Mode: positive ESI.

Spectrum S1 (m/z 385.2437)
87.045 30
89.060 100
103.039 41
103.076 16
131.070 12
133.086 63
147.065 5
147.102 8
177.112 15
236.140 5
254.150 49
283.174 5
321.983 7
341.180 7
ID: [M+H]+ of C17H36O9; best candidate, uncertain: COCCOCCOCCOCCOCCOCCOCCOCCO. Class: Organooxygen compounds. This scan alone may not settle the call. Retention 2.3 min.
Possible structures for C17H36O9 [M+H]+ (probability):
  COCCOCCOCCOCCOCCOCCOCCOCCO: 0.61
  something else: 0.39

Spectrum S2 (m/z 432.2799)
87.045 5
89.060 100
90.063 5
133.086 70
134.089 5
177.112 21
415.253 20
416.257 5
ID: [M+NH4]+ of C18H38O10, probably Nonaethylene glycol, OCCOCCOCCOCCOCCOCCOCCOCCOCCO. Retention 2.2 min.
Possible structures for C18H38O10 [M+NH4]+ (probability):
  Nonaethylene glycol, OCCOCCOCCOCCOCCOCCOCCOCCOCCO: 0.88
  something else: 0.12

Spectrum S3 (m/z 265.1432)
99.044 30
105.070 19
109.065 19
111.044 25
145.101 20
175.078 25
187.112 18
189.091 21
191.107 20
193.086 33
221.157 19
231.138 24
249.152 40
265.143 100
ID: Fragments: 193.086 C11H13O3+, 111.044 C6H7O2+, 99.044 C5H7O2+. Ion C15H21O4+, likely [M+H]+ of C15H20O4; structure open. Retention 2.2 min.

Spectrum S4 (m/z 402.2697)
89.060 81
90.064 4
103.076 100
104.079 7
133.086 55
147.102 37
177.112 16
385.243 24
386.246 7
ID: [M+NH4]+ of C17H36O9, probably COCCOCCOCCOCCOCCOCCOCCOCCO. Retention 2.3 min.
Possible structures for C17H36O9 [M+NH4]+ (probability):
  COCCOCCOCCOCCOCCOCCOCCOCCO: 0.77
  something else: 0.23

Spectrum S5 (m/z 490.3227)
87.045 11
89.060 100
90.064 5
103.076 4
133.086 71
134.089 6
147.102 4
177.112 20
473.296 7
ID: Ion formula probably C21H48NO11+. Retention 2.4 min.
Possible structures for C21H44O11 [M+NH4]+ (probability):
  COCCOCCOCCOCCOCCOCCOCCOCCOCCOCCO: 0.37
  something else: 0.63

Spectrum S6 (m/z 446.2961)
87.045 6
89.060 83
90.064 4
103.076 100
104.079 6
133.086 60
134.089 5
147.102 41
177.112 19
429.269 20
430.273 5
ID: Assigned ions: 429.269 C19H41O10+, 147.102 C7H15O3+, 103.076 C5H11O2+, 89.060 C4H9O2+, 87.045 C4H7O2+. [M+NH4]+ of C19H40O10, probably nonaethylene glycol monomethyl ether, COCCOCCOCCOCCOCCOCCOCCOCCOCCO. Retention 2.4 min.
Possible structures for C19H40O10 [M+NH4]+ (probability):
  nonaethylene glycol monomethyl ether, COCCOCCOCCOCCOCCOCCOCCOCCOCCO: 0.73
  something else: 0.27

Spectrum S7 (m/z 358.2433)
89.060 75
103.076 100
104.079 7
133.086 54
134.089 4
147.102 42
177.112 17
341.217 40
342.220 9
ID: Assigned ions: 147.102 C7H15O3+, 103.076 C5H11O2+, 89.060 C4H9O2+. [M+NH4]+ of C15H32O8, probably COCCOCCOCCOCCOCCOCCOCCO. Retention 2.2 min.
Possible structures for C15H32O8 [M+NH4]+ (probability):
  COCCOCCOCCOCCOCCOCCOCCO: 0.76
  something else: 0.24

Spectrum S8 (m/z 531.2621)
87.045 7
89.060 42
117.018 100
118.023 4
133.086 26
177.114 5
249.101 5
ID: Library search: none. No confident formula. Small ions: 89.060 C4H9O2+, 87.045 C4H7O2+. Often a marker: 89.060 (polyethylene glycol unit); isomers are possible. Retention 2.2 min.

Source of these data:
Organism: Homo sapiens
Mass spectrometer: Q Exactive
Study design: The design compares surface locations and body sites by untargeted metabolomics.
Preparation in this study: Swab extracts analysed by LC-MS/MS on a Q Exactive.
Material: skin swab
Dataset: MS Human habitat Group 3
Keywords: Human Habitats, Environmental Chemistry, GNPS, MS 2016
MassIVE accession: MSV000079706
